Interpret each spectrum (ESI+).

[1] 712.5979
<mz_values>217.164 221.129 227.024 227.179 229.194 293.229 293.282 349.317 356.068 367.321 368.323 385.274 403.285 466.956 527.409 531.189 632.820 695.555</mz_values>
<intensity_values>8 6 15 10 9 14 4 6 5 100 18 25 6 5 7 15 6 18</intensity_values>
Tentative composition C45H78NO5+. tR 414 s.
Peak formulas, by exact mass: 227.179: C17H23+; 229.194: C17H25+; 293.282: C20H37O+; 367.321: C23H43O3+; 385.274: C25H37O3+; 403.285: C25H39O4+; 527.409: C34H55O4+

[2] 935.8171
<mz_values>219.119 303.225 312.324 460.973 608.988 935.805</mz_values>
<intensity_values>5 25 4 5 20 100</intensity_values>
Tentative composition C61H107O6+. This scan alone may not settle the call. tR 485 s.

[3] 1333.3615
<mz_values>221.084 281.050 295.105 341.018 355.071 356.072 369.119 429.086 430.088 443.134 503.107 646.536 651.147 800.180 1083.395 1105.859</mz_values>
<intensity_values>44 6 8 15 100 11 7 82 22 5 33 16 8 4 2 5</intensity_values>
Likely siloxane background ion. tR 415 s.

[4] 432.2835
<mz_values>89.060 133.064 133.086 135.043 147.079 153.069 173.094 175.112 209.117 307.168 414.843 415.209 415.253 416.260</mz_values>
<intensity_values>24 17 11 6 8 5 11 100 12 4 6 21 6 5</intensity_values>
Small ions: 133.086 C6H13O3+, 89.060 C4H9O2+. Often a marker: 89.060 (polyethylene glycol unit); isomers are possible. tR 632 s.

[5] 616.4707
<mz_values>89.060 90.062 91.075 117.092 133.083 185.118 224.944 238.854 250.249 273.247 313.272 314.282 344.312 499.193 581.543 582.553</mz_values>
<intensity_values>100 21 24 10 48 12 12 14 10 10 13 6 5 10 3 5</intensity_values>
Small ions: 91.075 C4H11O2+, 89.060 C4H9O2+. Often a marker: 89.060 (polyethylene glycol unit); isomers are possible. tR 429 s.

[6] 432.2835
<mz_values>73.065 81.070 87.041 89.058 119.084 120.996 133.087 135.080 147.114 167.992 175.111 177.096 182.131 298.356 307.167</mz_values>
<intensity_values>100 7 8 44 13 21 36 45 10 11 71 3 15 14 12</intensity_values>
Tentatively Nonaethylene glycol, OCCOCCOCCOCCOCCOCCOCCOCCOCCO or a related isomer (C18H38O10, [M+NH4]+). This spectrum alone may not be enough to confirm it. tR 617 s.
Chance of each structure for C18H38O10 [M+NH4]+: Nonaethylene glycol, OCCOCCOCCOCCOCCOCCOCCOCCOCCO, p=48%; not listed, p=52%
Peak formulas, by exact mass: 73.065: C4H9O+; 81.070: C6H9+; 133.087: C6H13O3+; 135.080: C9H11O+; 175.111: C12H15O+

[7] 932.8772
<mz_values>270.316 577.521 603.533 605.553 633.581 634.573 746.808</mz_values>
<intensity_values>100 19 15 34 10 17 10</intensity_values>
Tentative composition C59H114NO6+. This scan alone may not settle the call. tR 496 s.
Peak formulas, by exact mass: 270.316: C18H40N+; 577.521: C37H69O4+; 603.533: C39H71O4+; 605.553: C39H73O4+; 633.581: C41H77O4+; 634.573: C40H76NO4+; 746.808: C51H104NO+

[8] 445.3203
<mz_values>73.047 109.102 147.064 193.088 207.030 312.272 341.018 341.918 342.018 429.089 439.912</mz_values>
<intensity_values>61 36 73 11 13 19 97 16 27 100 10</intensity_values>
Likely siloxane background ion. tR 427 s.

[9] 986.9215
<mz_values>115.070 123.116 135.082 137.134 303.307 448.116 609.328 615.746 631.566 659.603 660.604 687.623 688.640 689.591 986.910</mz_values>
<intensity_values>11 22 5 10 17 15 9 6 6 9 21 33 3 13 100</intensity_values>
Ion formula C63H120NO6+; adduct and structure open. This scan alone may not settle the call. tR 497 s.

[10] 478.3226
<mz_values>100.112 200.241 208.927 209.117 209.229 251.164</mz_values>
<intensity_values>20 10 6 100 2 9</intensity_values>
Ranked ion formulas (unconfirmed): C24H48NO6S+, score 0.16. Small ions: 100.112 C6H14N+. tR 616 s.

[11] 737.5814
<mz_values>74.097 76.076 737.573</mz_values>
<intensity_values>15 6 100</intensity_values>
Tentative composition C42H82NaO6S+. This ion alone may not settle the call. tR 441 s.

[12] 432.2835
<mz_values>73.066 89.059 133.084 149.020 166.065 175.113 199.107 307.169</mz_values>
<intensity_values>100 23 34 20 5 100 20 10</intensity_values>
Small ions: 89.059 C4H9O2+, 73.066 C4H9O+. Often a marker: 89.059 (polyethylene glycol unit); isomers are possible. tR 650 s.

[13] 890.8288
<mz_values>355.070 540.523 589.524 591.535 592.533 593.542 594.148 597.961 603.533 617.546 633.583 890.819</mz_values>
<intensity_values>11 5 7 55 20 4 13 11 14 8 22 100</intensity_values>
Tentative composition C56H108NO6+. tR 485 s.
Peak formulas, by exact mass: 591.535: C38H71O4+; 592.533: C37H70NO4+; 603.533: C39H71O4+; 617.546: C40H73O4+; 633.583: C41H77O4+; 890.819: precursor

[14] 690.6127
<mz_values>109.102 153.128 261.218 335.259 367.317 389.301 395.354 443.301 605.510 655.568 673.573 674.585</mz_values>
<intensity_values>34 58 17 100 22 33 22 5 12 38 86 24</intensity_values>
Ion C43H80NO5+, likely [M+NH4]+ of C43H76O5; structure open. tR 425 s.
Peak formulas, by exact mass: 109.102: C8H13+; 153.128: C10H17O+; 335.259: C21H35O3+; 605.510: C38H69O5+ (C5H11N lost); 655.568: C43H75O4+ (H2O + NH3 lost); 673.573: C43H77O5+ (NH3 lost); 674.585: C43H78O5+•

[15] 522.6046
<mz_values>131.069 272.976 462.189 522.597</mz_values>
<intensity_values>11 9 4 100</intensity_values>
Tentative composition C36H76N+. This scan alone may not settle the call. tR 592 s.

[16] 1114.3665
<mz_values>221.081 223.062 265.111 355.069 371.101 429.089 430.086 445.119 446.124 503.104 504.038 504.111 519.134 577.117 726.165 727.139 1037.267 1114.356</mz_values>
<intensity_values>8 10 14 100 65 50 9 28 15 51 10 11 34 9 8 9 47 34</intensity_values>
Likely siloxane background ion. tR 417 s.

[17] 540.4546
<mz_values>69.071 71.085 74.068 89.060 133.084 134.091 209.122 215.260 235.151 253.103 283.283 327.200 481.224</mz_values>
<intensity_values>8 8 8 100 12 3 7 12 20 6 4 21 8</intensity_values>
Tentative composition C28H62NO8+. This scan alone may not settle the call. tR 752 s.
Chance of each structure for C28H58O8 [M+NH4]+: CCCCCCCCCCCCCCOCCOCCOCCOCCOCCOCCOCCO, p=25%; not listed, p=75%
Peak formulas, by exact mass: 71.085: C5H11+; 327.200: C14H31O8+

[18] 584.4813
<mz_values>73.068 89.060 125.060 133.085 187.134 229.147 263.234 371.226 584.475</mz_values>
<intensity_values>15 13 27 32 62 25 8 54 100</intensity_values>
Tentative composition C30H66NO9+. This scan alone may not settle the call. tR 536 s.
Peak formulas, by exact mass: 89.060: C4H9O2+; 125.060: C7H9O2+; 133.085: C6H13O3+; 187.134: C13H17N+•; 229.147: C15H19NO+•; 371.226: C16H35O9+; 584.475: precursor

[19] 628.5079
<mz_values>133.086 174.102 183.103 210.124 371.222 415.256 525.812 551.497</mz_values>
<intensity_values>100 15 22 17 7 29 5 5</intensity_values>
Small ions: 174.102 C10H12N3+, 133.086 C6H13O3+. Often a marker: 133.086 (polyethylene glycol unit); isomers are possible. tR 581 s.

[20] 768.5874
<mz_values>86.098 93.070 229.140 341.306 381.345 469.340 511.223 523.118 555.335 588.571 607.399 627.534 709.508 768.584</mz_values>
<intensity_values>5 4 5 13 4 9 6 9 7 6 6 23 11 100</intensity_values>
Precursor loses C3H9N to 709.508. Small ions: 93.070 C7H9+. tR 403 s.

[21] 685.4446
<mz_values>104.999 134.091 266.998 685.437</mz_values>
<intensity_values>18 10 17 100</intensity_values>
Tentative composition C42H63NaO4P+. This ion alone may not settle the call. tR 445 s.

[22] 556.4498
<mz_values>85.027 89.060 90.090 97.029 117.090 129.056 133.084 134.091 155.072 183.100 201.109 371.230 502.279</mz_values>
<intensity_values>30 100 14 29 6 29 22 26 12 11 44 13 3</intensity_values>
Small ions: 97.029 C5H5O2+, 89.060 C4H9O2+. Often a marker: 89.060 (polyethylene glycol unit); isomers are possible. tR 572 s.

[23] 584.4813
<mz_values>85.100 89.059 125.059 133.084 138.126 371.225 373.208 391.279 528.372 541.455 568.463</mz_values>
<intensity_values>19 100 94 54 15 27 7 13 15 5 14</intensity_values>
Tentative composition C30H66NO9+. tR 612 s.
Chance of each structure for C30H62O9 [M+NH4]+: CCCCCCCCCCCCCCOCCOCCOCCOCCOCCOCCOCCOCCO, p=10%; not listed, p=90%
Peak formulas, by exact mass: 85.100: C6H13+; 89.059: C4H9O2+; 125.059: C7H9O2+; 371.225: C16H35O9+

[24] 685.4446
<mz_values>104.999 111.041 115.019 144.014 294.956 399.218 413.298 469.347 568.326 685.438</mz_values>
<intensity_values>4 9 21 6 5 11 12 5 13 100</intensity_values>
Tentative composition C42H63NaO4P+. This ion alone may not settle the call. tR 537 s.

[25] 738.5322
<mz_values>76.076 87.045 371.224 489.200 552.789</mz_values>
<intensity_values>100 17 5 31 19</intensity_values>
Small ions: 87.045 C4H7O2+, 76.076 C3H10NO+. tR 664 s.

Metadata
Mass spectrometer: 6560 Q-TOF LC/MS
Study design: Untargeted LC-HRMS lipidomics platform applied to zebrafish liver tissue.
Preparation in this study: Lipid extraction of zebrafish liver; LC-MS/MS on an Agilent 6560 ion mobility Q-TOF, MS2 acquisition of pooled QC samples.
Run type: pooled QC
Study: Lipidomics of zebrafish liver tissues
MassIVE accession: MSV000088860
